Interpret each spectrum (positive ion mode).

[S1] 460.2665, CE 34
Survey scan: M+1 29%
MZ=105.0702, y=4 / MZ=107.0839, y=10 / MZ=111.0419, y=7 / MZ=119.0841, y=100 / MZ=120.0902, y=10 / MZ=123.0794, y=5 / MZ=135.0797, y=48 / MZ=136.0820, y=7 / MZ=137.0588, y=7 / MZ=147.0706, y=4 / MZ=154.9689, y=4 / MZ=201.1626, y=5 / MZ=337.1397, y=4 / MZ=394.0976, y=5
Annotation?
Ion formula probably C26H38NO6+. This scan alone may not settle the call. Estimated probability 0.86. Observed at 13.6 min.
Peak formulas, by exact mass: m/z 105.0702 C8H9+ | m/z 119.0841 C9H11+ | m/z 123.0794 C8H11O+ | m/z 135.0797 C9H11O+ | m/z 137.0588 C8H9O2+ | m/z 201.1626 C15H21+

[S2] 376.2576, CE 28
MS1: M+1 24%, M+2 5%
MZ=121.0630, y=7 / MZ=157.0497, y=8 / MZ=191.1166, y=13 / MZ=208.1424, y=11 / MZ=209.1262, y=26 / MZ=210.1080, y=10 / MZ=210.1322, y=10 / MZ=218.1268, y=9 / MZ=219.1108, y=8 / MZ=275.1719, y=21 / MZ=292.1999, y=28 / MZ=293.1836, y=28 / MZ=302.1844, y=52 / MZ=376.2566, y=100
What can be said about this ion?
Ion formula probably C21H34N3O3+. Estimated probability 0.58. Observed at 13.1 min.
Peak formulas, by exact mass: m/z 121.0630 C6H7N3+• | m/z 191.1166 C11H15N2O+ | m/z 208.1424 C11H18N3O+ | m/z 218.1268 C12H16N3O+ | m/z 219.1108 C12H15N2O2+ | m/z 292.1999 C16H26N3O2+ (loss of C5H8O) | m/z 293.1836 C16H25N2O3+ (loss of C5H9N) | m/z 302.1844 C17H24N3O2+ (loss of C4H10O) | m/z 376.2566 C21H34N3O3+ precursor
Chance of each structure for C21H33N3O3 [M+H]+: CC(C)(C)C(=O)Nc1cc(NC(=O)C(C)(C)C)cc(NC(=O)C(C)(C)C)c1, p=0.38 | other, p=0.62

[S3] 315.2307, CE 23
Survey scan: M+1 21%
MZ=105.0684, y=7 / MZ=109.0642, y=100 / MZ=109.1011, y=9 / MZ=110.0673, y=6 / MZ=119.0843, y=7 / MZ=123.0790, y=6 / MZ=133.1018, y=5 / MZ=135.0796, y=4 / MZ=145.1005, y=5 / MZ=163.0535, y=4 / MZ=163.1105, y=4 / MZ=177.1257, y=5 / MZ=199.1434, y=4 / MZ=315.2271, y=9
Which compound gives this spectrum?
[M+H]+ of C21H30O2; best candidate, uncertain: progesterone, CC(=O)C1CCC2C3CCC4=CC(=O)CCC4(C)C3CCC12C. Likely class: Steroids and steroid derivatives. Estimated probability 0.56. Observed at 13.6 min.
Peak formulas, by exact mass: m/z 105.0684 C8H9+ | m/z 109.0642 C7H9O+ | m/z 109.1011 C8H13+ | m/z 119.0843 C9H11+ | m/z 123.0790 C8H11O+ | m/z 135.0796 C9H11O+ | m/z 145.1005 C11H13+ | m/z 163.1105 C11H15O+ | m/z 177.1257 C12H17O+ | m/z 315.2271 C21H31O2+ precursor
Chance of each structure for C21H30O2 [M+H]+: progesterone, CC(=O)C1CCC2C3CCC4=CC(=O)CCC4(C)C3CCC12C, p=0.56 | C=C1CCC(O)CC1=CC=C1CCCC2(C)C(C(C)=O)CCC12, p=0.08 | CC(=O)C1CCC2C1CCC1(C)C2CCC2=CC(=O)CCC21C, p=0.07 | CC(C)C12CCC3C(CCC4=CC(=O)CCC43C)C1CCC2=O, p=0.04 | other, p=0.25

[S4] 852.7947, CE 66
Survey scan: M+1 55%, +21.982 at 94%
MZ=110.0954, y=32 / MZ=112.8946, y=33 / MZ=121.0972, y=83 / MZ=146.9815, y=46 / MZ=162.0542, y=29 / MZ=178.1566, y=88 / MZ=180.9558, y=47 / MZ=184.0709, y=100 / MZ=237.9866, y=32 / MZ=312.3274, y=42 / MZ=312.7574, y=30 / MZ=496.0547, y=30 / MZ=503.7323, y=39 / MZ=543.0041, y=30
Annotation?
By mass alone: 110.0954 C7H12N+. No formula scored well. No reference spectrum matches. Observed at 13.6 min.

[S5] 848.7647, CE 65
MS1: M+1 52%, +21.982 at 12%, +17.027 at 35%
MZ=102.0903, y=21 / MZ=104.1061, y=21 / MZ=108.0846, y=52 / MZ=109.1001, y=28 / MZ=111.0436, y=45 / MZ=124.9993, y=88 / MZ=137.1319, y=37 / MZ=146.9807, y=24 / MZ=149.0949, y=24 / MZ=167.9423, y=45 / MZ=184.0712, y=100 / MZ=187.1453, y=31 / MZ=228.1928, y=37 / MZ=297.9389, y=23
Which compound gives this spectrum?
By mass alone: 137.1319 C10H17+, 111.0436 C6H7O2+, 109.1001 C8H13+, 104.1061 C5H14NO+. No formula scored well. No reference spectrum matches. Observed at 13.0 min.

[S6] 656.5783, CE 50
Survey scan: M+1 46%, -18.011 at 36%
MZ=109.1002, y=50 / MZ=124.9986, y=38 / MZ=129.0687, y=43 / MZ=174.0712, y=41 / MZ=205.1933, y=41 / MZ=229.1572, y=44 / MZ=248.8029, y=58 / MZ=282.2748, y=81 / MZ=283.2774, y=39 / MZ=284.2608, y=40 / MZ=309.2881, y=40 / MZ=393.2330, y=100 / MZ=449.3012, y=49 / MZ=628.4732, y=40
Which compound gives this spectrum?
Ion formula probably C39H78NO6+. This scan alone may not settle the call. Some main peaks are unassigned, so the spectrum may be mixed. Observed at 13.5 min.

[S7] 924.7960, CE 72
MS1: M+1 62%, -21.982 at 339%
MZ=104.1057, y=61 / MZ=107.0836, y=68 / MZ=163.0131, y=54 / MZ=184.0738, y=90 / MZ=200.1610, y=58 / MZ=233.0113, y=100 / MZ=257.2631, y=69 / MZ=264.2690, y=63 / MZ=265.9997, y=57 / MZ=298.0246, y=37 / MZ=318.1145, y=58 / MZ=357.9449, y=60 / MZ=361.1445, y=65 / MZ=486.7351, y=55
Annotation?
By mass alone: 104.1057 C5H14NO+. No formula scored well. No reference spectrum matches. Observed at 13.0 min.

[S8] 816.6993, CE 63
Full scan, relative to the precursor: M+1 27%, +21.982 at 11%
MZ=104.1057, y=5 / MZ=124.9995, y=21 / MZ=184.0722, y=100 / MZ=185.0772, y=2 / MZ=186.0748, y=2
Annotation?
Likely the lipid SM 42:1;O2 (C47H95N2O6P, [M+H]+). What was isolated is the M+1 isotope of that ion. Estimated probability 0.89. Observed at 12.8 min.

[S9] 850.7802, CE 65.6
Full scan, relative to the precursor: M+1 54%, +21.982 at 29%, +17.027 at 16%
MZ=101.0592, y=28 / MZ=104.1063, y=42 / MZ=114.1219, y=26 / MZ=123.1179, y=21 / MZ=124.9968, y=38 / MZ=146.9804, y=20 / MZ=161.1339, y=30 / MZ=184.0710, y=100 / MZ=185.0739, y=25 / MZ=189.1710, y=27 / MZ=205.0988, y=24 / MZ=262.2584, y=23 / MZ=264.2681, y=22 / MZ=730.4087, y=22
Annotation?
By mass alone: 104.1063 C5H14NO+, 101.0592 C5H9O2+. No formula scored well. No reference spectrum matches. Observed at 12.9 min.

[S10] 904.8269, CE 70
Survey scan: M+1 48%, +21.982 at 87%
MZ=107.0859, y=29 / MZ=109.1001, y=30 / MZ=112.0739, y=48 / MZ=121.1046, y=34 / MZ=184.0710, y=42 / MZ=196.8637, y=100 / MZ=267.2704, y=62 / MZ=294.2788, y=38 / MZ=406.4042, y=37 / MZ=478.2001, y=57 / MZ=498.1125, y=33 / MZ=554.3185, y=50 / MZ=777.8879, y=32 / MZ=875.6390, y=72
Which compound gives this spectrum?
By mass alone: 109.1001 C8H13+. No formula scored well. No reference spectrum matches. Observed at 13.5 min.

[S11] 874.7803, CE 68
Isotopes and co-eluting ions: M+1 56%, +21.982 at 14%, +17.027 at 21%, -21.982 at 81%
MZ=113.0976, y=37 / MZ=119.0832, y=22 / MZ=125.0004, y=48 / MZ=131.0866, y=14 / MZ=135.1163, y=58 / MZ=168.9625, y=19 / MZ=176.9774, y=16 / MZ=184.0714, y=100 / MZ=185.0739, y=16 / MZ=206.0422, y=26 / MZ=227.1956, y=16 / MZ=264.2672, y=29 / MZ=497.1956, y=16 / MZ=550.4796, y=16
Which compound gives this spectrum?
By mass alone: 135.1163 C10H15+. No formula scored well. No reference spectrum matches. Observed at 12.8 min.

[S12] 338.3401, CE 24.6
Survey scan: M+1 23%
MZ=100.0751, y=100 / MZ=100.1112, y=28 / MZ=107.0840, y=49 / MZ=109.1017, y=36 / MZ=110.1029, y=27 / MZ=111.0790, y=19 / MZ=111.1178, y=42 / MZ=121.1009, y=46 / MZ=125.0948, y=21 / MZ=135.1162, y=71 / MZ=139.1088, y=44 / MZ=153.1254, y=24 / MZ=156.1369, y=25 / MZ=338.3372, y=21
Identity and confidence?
Likely the lipid FA 22:1 amide (C22H43NO, [M+H]+). This scan alone may not settle the call. Estimated probability 0.70. Observed at 12.9 min.
Peak formulas, by exact mass: m/z 100.0751 C5H10NO+ | m/z 100.1112 C6H14N+ | m/z 107.0840 C8H11+ | m/z 111.0790 C7H11O+ | m/z 121.1009 C9H13+ | m/z 125.0948 C8H13O+ | m/z 135.1162 C10H15+ | m/z 156.1369 C9H18NO+ | m/z 338.3372 C22H44NO+ precursor

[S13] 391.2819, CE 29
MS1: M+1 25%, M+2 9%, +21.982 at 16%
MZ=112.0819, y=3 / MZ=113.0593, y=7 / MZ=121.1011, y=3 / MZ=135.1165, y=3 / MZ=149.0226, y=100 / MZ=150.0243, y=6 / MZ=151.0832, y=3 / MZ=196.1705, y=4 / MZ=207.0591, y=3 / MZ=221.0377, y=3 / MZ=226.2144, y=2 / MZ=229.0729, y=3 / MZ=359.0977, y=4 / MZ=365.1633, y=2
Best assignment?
Tentatively Dioctyl Phthalate, CCCCCCCCOC(=O)c1ccccc1C(=O)OCCCCCCCC or a related isomer (C24H38O4, [M+H]+). Likely class: Benzene and substituted derivatives. Estimated probability 0.55. Observed at 12.9 min.
Peak formulas, by exact mass: m/z 113.0593 C6H9O2+ | m/z 149.0226 C8H5O3+

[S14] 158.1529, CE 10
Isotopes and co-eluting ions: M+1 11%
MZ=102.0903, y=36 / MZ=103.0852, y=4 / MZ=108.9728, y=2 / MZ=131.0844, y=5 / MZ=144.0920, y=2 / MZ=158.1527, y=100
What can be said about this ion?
C9H20NO+; most likely C9H19NO as [M+H]+. No structure assigned. Estimated probability 0.74. Observed at 12.8 min.
Peak formulas, by exact mass: m/z 102.0903 C5H12NO+ (loss of C4H8) | m/z 158.1527 C9H20NO+ precursor

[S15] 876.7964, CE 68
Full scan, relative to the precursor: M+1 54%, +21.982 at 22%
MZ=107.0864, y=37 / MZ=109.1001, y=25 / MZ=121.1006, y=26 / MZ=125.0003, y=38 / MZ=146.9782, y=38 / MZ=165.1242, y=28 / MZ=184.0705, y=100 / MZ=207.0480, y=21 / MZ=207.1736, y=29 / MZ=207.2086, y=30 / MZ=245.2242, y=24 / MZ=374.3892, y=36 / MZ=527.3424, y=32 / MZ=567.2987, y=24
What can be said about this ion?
By mass alone: 121.1006 C9H13+, 109.1001 C8H13+. No formula scored well. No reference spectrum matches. Observed at 13.1 min.

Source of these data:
Species: Homo sapiens
Mass spectrometer: Agilent 6550 QTOF
Method: RPLC positive mode
Material: follicular fluid
Clinical group: unexplained infertility
Sample: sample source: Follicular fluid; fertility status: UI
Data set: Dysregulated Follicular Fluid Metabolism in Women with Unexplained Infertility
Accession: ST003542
